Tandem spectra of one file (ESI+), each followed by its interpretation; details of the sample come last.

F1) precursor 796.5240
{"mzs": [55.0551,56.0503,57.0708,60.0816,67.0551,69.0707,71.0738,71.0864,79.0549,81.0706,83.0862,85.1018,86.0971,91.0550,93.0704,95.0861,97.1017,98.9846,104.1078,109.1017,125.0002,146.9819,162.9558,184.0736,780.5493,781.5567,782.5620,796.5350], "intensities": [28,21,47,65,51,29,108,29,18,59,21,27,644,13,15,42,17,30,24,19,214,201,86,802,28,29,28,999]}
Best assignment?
Not annotated. tR 15.4 min.

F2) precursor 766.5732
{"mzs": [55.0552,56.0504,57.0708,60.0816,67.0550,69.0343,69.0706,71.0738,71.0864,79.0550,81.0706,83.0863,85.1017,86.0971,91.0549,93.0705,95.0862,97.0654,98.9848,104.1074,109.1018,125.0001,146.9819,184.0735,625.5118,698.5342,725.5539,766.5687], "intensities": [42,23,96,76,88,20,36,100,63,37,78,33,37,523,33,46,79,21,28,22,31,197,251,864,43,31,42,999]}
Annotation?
Unassigned. tR 15.4 min.

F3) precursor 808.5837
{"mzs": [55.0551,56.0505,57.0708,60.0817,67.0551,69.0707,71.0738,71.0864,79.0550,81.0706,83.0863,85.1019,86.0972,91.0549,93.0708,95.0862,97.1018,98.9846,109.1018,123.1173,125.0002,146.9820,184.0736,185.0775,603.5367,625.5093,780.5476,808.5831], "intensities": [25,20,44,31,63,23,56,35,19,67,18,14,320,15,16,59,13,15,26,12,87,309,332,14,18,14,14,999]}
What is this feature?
Best ion formula, uncertain: C44H84NNaO8P+. (p = 0.52). tR 15.5 min.
Assigned peaks: 808.5831 C44H84NNaO8P+ (precursor) | 603.5367 C39H71O4+ | 146.9820 C2H5NaO4P+ | 109.1018 C8H13+ | 95.0862 C7H11+ | 93.0708 C7H9+ | 91.0549 C7H7+ | 86.0972 C5H12N+ | 85.1019 C6H13+ | 83.0863 C6H11+ | 81.0706 C6H9+ | 79.0550 C6H7+ | 71.0864 C5H11+ | 69.0707 C5H9+ | 67.0551 C5H7+ | 60.0817 C3H10N+ | 57.0708 C4H9+ | 56.0505 C3H6N+ | 55.0551 C4H7+

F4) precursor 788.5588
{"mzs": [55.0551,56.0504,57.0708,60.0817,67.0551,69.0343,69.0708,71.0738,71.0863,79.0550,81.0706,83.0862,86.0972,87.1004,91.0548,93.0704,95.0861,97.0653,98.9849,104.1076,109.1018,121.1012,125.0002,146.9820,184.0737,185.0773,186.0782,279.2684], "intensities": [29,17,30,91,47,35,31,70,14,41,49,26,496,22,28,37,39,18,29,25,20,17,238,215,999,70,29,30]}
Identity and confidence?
Best ion formula, uncertain: C44H80NNaO7P+. (p = 0.89). tR 15.3 min.
Assigned peaks: 146.9820 C2H5NaO4P+ | 86.0972 C5H12N+ | 81.0706 C6H9+ | 79.0550 C6H7+ | 67.0551 C5H7+ | 60.0817 C3H10N+

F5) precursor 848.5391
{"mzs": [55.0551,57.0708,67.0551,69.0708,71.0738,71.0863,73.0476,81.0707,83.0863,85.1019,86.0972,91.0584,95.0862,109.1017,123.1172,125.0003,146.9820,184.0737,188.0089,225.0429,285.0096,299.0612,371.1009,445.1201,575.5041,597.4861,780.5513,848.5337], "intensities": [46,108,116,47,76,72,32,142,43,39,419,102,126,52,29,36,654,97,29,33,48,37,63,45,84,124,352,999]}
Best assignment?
No confident match or formula. tR 15.3 min.

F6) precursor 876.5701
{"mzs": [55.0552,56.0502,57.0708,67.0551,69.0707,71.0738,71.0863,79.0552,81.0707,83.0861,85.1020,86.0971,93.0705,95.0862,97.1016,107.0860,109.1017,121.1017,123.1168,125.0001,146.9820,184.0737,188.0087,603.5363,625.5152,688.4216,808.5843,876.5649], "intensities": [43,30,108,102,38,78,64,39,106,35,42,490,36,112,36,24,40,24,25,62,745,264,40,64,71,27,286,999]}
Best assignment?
No confident match or formula. tR 15.4 min.

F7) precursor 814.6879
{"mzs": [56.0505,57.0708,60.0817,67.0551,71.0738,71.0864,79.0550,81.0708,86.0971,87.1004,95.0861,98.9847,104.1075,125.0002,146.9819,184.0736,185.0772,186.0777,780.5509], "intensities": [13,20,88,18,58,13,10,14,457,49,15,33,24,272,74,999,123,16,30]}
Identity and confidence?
[M+H]+ of SM 42:2;O2, C47H93N2O6P. What was isolated is the M+1 isotope of that ion. (p = 0.93). tR 15.5 min.

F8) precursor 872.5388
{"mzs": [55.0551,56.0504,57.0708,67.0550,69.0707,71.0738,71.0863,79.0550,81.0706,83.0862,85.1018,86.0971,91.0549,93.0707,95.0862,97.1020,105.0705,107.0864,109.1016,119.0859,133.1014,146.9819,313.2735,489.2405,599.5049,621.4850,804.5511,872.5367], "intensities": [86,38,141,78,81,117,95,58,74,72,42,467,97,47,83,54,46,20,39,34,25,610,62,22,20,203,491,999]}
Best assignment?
No confident match or formula. tR 15.4 min.

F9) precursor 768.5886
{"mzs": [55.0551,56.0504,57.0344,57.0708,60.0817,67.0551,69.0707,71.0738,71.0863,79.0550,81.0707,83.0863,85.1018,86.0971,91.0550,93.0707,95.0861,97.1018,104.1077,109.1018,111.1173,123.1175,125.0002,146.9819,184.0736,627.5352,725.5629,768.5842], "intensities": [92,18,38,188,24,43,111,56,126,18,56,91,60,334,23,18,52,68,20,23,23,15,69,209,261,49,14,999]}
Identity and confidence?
Unknown. tR 15.4 min.

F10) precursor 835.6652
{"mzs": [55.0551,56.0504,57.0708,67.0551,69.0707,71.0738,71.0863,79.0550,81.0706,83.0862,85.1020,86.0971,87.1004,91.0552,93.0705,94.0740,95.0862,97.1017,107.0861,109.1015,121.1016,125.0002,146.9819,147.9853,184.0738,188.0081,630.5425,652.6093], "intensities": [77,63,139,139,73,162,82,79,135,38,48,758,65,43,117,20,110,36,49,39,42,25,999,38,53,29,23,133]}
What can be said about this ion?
Best ion formula, uncertain: C47H93N2NaO6P+. (p = 0.65). tR 15.3 min.
Assigned peaks: 146.9819 C2H5NaO4P+ | 121.1016 C9H13+ | 107.0861 C8H11+ | 95.0862 C7H11+ | 93.0705 C7H9+ | 91.0552 C7H7+ | 86.0971 C5H12N+ | 85.1020 C6H13+ | 81.0706 C6H9+ | 79.0550 C6H7+ | 71.0863 C5H11+ | 69.0707 C5H9+ | 67.0551 C5H7+ | 57.0708 C4H9+ | 56.0504 C3H6N+ | 55.0551 C4H7+

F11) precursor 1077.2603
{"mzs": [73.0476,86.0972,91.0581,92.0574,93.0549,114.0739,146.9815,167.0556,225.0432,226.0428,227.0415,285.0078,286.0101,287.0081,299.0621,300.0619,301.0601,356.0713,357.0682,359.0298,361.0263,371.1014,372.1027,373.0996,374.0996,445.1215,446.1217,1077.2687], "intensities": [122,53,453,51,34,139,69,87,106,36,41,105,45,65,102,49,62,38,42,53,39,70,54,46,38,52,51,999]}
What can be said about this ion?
No annotation. tR 15.3 min.

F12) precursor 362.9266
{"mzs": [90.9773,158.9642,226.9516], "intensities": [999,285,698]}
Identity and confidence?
Reads as inorganic or metal-containing ion. (p = 0.80). tR 15.4 min.

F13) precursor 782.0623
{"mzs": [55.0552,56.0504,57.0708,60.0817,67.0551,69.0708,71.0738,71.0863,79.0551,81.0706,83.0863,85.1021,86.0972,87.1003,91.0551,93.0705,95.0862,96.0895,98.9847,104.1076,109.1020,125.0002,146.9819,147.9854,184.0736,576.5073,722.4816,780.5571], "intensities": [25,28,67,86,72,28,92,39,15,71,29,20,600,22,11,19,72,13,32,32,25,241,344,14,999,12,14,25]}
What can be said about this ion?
Not annotated. tR 15.5 min.

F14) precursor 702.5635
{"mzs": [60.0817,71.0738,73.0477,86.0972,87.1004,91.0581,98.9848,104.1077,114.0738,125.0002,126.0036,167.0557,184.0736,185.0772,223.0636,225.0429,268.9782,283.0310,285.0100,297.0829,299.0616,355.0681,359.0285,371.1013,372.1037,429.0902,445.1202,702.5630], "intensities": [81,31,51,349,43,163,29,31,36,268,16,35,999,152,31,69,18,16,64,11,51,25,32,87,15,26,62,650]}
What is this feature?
Likely the lipid SM 34:2;O2 (C39H77N2O6P, [M+H]+). What was isolated is the M+1 isotope of that ion. (p = 0.73). tR 15.5 min.

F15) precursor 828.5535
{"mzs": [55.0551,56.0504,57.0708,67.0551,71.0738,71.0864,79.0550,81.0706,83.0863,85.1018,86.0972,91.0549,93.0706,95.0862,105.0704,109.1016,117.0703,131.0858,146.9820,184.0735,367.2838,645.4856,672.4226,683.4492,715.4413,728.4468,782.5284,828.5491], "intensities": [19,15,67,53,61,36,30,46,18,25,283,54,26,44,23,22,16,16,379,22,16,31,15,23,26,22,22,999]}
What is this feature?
Likely the lipid PC 38:6 (C46H80NO8P, [M+Na]+). (p = 0.82). tR 15.3 min.
Assigned peaks: 828.5491 C46H80NNaO8P+ (precursor) | 146.9820 C2H5NaO4P+ | 131.0858 C10H11+ | 117.0703 C9H9+ | 109.1016 C8H13+ | 105.0704 C8H9+ | 95.0862 C7H11+ | 93.0706 C7H9+ | 91.0549 C7H7+ | 86.0972 C5H12N+ | 85.1018 C6H13+ | 83.0863 C6H11+ | 81.0706 C6H9+ | 79.0550 C6H7+ | 71.0864 C5H11+ | 67.0551 C5H7+ | 57.0708 C4H9+ | 56.0504 C3H6N+ | 55.0551 C4H7+

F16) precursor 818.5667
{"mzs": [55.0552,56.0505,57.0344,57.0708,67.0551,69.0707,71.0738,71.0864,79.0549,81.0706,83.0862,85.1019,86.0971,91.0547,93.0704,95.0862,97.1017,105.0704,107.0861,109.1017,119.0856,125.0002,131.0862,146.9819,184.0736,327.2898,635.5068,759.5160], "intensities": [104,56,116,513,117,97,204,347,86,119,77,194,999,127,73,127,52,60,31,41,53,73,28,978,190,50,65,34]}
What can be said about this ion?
Likely formula C45H82NO8P ([M+Na]+, ion C45H82NNaO8P+). (p = 0.90). tR 15.3 min.
Assigned peaks: 635.5068 C42H67O4+ | 327.2898 C20H39O3+ | 146.9819 C2H5NaO4P+ | 119.0856 C9H11+ | 109.1017 C8H13+ | 105.0704 C8H9+ | 97.1017 C7H13+ | 95.0862 C7H11+ | 93.0704 C7H9+ | 91.0547 C7H7+ | 86.0971 C5H12N+ | 85.1019 C6H13+ | 83.0862 C6H11+ | 81.0706 C6H9+ | 79.0549 C6H7+ | 71.0864 C5H11+ | 69.0707 C5H9+ | 67.0551 C5H7+ | 57.0708 C4H9+ | 57.0344 C3H5O+ | 56.0505 C3H6N+ | 55.0552 C4H7+

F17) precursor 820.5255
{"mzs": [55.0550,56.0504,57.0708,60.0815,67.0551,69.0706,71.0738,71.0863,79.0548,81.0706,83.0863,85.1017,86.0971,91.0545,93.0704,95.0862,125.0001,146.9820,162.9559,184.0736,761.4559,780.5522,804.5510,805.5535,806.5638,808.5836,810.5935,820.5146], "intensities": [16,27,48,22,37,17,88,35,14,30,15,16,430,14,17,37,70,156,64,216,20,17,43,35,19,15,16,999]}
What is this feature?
No annotation. tR 15.4 min.

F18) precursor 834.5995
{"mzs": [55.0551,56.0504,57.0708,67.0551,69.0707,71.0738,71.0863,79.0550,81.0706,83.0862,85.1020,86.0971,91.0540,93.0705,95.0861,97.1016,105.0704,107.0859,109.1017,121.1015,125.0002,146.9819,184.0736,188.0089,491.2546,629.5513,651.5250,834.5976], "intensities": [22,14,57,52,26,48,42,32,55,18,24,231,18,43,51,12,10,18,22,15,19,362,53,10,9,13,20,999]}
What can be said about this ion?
Likely formula C46H86NO8P ([M+Na]+, ion C46H86NNaO8P+). Likely class: Glycerophospholipids. (p = 0.82). tR 15.3 min.
Assigned peaks: 834.5976 C46H86NNaO8P+ (precursor) | 146.9819 C2H5NaO4P+ | 121.1015 C9H13+ | 109.1017 C8H13+ | 107.0859 C8H11+ | 95.0861 C7H11+ | 93.0705 C7H9+ | 91.0540 C7H7+ | 86.0971 C5H12N+ | 85.1020 C6H13+ | 83.0862 C6H11+ | 81.0706 C6H9+ | 79.0550 C6H7+ | 71.0863 C5H11+ | 69.0707 C5H9+ | 67.0551 C5H7+ | 57.0708 C4H9+ | 55.0551 C4H7+

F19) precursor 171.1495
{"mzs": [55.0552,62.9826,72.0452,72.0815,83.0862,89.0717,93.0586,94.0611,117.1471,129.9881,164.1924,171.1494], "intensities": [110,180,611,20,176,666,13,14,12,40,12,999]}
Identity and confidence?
[M+H]+ of C9H18N2O, probably 3-Cyclohexyl-1,1-dimethylurea, CN(C)C(=O)NC1CCCCC1. (p = 0.72). tR 15.3 min.
Ranked candidates for C9H18N2O [M+H]+: 3-Cyclohexyl-1,1-dimethylurea, CN(C)C(=O)NC1CCCCC1: 72% | none of these: 28%
Assigned peaks: 171.1494 C9H19N2O+ (precursor) | 89.0717 C3H9N2O+ (loss of C6H10) | 83.0862 C6H11+ (loss of C3H8N2O) | 72.0452 C3H6NO+ (loss of C6H13N) | 55.0552 C4H7+

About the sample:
Organism or sample type: Homo sapiens
Study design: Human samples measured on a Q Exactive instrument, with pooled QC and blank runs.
Method: Q Exactive
Project: data grenoble-08-06-2020-blabla
MassIVE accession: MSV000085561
